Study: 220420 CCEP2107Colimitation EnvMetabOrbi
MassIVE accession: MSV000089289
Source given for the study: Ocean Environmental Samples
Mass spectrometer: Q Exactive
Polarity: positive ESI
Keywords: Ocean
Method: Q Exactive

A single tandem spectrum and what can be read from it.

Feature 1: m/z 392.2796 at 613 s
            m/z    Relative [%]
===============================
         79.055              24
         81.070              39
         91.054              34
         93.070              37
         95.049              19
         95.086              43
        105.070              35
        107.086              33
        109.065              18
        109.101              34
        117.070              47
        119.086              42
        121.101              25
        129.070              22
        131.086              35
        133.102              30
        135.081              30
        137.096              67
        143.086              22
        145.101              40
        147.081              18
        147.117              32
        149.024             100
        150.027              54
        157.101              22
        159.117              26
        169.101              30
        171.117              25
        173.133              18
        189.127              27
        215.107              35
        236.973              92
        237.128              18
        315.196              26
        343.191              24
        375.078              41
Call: Ion C23H38NO4+, likely [M+NH4]+ of C23H34O4; structure open. Estimated probability 0.83.
Fragment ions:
79.055 = C6H7+
81.070 = C6H9+
91.054 = C7H7+
93.070 = C7H9+
95.049 = C6H7O+
95.086 = C7H11+
105.070 = C8H9+
107.086 = C8H11+
109.065 = C7H9O+
109.101 = C8H13+
117.070 = C9H9+
119.086 = C9H11+
121.101 = C9H13+
129.070 = C10H9+
131.086 = C10H11+
135.081 = C9H11O+
137.096 = C9H13O+
143.086 = C11H11+
147.081 = C10H11O+
147.117 = C11H15+
149.024 = C8H5O3+
157.101 = C12H13+
159.117 = C12H15+
169.101 = C13H13+
171.117 = C13H15+
173.133 = C13H17+
189.127 = C13H17O+
215.107 = C14H15O2+
315.196 = C20H27O3+
